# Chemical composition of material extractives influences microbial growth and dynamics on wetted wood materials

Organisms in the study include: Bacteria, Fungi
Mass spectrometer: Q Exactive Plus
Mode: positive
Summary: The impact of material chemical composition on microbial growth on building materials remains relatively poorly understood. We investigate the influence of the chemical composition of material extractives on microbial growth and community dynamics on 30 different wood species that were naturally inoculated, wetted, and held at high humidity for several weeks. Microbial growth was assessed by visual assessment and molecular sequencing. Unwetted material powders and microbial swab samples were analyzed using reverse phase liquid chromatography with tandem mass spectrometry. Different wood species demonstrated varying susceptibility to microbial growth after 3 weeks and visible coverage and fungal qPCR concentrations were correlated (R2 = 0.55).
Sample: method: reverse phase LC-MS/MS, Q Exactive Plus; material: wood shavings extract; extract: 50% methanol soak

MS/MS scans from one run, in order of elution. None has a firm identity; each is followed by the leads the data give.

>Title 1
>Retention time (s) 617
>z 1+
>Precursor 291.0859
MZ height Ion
231.1012 1.00
245.0801 0.93 C14H13O4+ (loss of CH2O2)
89.0593 0.22 C4H9O2+
137.0596 0.22 C8H9O2+
175.0384 0.22 C10H7O3+
227.0702 0.21 C14H11O3+ (loss of CH2O2 + H2O)
234.9924 0.19
138.0628 0.14
151.0963 0.07
81.0697 0.06 C6H9+
291.0856 0.06 precursor
232.1051 0.05
231.0659 0.05 C13H11O4+ (loss of C2H4O2)
123.0438 0.05 C7H7O2+
246.0848 0.04
203.0695 0.04
147.0793 0.04
139.0386 0.03
END
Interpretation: C15H15O6+; most likely C15H14O6 as [M+H]+. No structure assigned. Confidence 0.72.

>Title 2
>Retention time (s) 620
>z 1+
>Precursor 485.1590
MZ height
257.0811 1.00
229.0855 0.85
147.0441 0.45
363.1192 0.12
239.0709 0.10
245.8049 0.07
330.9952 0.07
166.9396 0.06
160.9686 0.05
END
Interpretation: Ranked ion formulas (unconfirmed): C24H30NaO7S+ (score 0.14, explains 87%). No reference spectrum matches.

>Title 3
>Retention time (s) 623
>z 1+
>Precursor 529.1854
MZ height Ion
151.0388 1.00 C8H7O3+
287.0911 0.92 C16H15O5+
107.0490 0.15 C7H7O+
137.0594 0.13 C8H9O2+
149.0593 0.12 C9H9O2+
353.1019 0.11 C20H17O6+
271.0964 0.11 C16H15O4+
269.0807 0.09 C16H13O4+
272.0681 0.07
288.0934 0.04
271.0614 0.03
123.0437 0.03
243.1019 0.02
257.0810 0.02
229.0865 0.02
152.0435 0.02
147.0437 0.02
150.0627 0.02
END
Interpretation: Ion formula probably C31H29O8+. Confidence 0.52.

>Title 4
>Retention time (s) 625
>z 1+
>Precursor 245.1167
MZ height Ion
203.1063 1.00 C13H15O2+ (loss of C2H2O)
205.0492 0.10
204.1096 0.09
227.0694 0.05
185.0956 0.03
217.0852 0.03
203.0339 0.01
243.2292 0.01
END
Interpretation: Ion formula probably C15H17O3+. Confidence 0.79.
Possible structures for C15H16O3 [M+H]+ (probability): [5-(4-methylphenyl)-3-oxocyclohexen-1-yl] acetate, CC(=O)OC1=CC(=O)CC(c2ccc(C)cc2)C1 0.11; none of these 0.89

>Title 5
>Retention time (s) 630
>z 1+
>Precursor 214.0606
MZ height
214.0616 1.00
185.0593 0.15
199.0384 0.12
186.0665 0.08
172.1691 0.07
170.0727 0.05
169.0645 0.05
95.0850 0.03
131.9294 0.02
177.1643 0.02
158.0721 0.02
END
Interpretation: Neutral losses: CO to 186.0665. Ranked ion formulas (unconfirmed): C11H8N3O2+ (score 0.88, explains 59%). Top candidate: [M+H]+ of C11H7N3O2. If C11H8N3O2+: fragments: 186.0665 C10H8N3O+, 158.0721 C9H8N3+. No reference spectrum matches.

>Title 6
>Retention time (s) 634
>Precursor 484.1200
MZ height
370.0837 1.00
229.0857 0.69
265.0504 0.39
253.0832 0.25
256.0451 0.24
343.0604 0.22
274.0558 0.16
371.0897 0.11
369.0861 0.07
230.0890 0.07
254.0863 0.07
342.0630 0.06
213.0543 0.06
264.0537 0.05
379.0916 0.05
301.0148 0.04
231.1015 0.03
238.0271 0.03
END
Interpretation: Ranked ion formulas (unconfirmed): C22H23NNaO10+ (score 0.11, explains 100%). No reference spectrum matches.

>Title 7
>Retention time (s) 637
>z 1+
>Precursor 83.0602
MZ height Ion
83.0602 1.00 precursor
56.0496 0.24 C3H6N+ (loss of HCN)
63.5548 0.05
63.1562 0.04
59.8737 0.04
57.3326 0.03
END
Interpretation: C4H7N2+; most likely C4H6N2 as [M+H]+. No structure assigned. This scan alone may not settle the call. Confidence 0.90.
Possible structures for C4H6N2 [M+H]+ (probability): Fomepizole, Cc1cn[nH]c1 0.34; 4-methylimidazole, Cc1cnc[nH]1 0.06; none of these 0.60

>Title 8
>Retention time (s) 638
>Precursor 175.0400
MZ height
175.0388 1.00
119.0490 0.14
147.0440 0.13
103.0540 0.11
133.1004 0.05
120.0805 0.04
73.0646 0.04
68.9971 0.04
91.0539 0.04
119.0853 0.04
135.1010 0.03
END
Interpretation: Neutral losses: CO to 147.0440. Small ions: 103.0540 C8H7+. Ranked ion formulas (unconfirmed): C10H7O3+ (score 0.25, explains 60%). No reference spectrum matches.
